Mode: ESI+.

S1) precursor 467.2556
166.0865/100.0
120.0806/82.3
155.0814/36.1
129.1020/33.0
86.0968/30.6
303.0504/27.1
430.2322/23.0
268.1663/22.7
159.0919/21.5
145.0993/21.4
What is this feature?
Fragments with one fitting formula: 166.0865 C9H12NO2+, 159.0919 C10H11N2+, 155.0814 C7H11N2O2+, 129.1020 C6H13N2O+, 120.0806 C8H10N+, 86.0968 C5H12N+. RT = 3.8 min

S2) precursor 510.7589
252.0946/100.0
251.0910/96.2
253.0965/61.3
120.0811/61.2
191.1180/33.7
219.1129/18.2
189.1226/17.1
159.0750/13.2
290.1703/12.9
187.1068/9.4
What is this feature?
Fragments with one fitting formula: 120.0811 C8H10N+. RT = 3.8 min

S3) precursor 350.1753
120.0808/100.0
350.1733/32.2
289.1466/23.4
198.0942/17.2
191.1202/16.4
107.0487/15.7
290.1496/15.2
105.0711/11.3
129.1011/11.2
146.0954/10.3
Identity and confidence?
Fragments with one fitting formula: 120.0808 C8H10N+. RT = 3.8 min

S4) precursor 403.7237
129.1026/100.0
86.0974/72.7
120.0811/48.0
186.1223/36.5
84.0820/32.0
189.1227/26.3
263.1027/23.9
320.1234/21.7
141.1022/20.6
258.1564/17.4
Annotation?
Fragments with one fitting formula: 141.1022 C7H13N2O+, 129.1026 C6H13N2O+, 120.0811 C8H10N+. RT = 3.8 min

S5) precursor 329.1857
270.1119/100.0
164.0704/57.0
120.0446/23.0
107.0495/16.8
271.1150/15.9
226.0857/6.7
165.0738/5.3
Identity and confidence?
Ion C19H25N2O3+, likely [M]+ of C19H25N2O3; structure open. Likely class: Benzene and substituted derivatives. RT = 3.9 min.
Peak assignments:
  107.0495 C7H7O+
  120.0446 C7H6NO+
  164.0704 C9H10NO2+
  226.0857 C14H12NO2+
  270.1119 C16H16NO3+
Structure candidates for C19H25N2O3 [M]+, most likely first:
  21% C[N+](C)(C)CCOC(=O)c1ccc(NCc2ccccc2O)cc1 (in silico)
  79% other

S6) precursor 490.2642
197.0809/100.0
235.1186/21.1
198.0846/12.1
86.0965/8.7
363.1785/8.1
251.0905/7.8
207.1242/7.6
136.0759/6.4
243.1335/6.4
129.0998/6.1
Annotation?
Best ion formula, uncertain: C24H36N5O6+. The call may need more than this one scan. RT = 3.9 min.
Peak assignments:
  86.0965 C5H12N+
  136.0759 C8H10NO+
  197.0809 C10H13O4+
  207.1242 C10H15N4O+
  235.1186 C11H15N4O2+
  243.1335 C11H19N2O4+
  251.0905 C13H15O5+
Structure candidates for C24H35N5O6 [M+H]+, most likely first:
  12% CC(C)C(NC(=O)C(Cc1ccccc1)NC(=O)C1CCCN1)C(=O)NC(CCC(N)=O)C(=O)O (in silico)
  88% other

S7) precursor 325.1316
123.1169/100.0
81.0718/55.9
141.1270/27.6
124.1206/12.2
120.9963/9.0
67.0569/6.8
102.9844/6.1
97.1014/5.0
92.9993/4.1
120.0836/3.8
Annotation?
Fragments with one fitting formula: 141.1270 C9H17O+, 123.1169 C9H15+. RT = 3.9 min

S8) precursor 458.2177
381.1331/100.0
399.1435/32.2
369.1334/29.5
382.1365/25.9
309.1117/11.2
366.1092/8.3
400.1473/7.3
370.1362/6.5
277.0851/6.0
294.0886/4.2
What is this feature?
Mass differences fit C3H9N to 399.1435. RT = 4.0 min

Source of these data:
Source given for the study: food metagenome
MS platform: maXis
Study design: Global FoodOmics survey of fruit and vegetable metabolomes from many different foods, extracted with ethanol and profiled by untargeted LC-MS/MS. Each food item is a separate sample, with blanks and a standard mix as controls.
Sample: extract: ethanol; method: dilution 1x
Project: GFOP - Food - Plate16 fruit/veg
Tags: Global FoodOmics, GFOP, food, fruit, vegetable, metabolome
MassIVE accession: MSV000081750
